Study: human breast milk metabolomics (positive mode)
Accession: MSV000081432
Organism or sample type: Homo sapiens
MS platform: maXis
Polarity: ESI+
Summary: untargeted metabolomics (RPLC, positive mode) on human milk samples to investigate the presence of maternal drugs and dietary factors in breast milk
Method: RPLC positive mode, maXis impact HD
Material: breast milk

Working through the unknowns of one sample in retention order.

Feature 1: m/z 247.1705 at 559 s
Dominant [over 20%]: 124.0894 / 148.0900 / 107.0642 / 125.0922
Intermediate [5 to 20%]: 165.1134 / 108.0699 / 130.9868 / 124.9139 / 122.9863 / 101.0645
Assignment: Tentative composition C16H23O2+. This scan alone may not settle the call. Confidence 0.79.

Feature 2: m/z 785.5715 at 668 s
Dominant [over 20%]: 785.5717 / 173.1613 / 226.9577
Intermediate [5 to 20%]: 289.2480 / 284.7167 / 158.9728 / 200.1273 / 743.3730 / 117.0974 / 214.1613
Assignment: Formula: undetermined. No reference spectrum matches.

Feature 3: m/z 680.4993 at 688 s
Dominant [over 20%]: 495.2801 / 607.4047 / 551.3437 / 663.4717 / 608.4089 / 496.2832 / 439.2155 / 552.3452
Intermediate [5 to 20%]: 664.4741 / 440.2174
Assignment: Precursor loses NH3 to 663.4717. Tentative formulas, best first: C39H71NO6P+ (82% of fragment height). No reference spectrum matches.
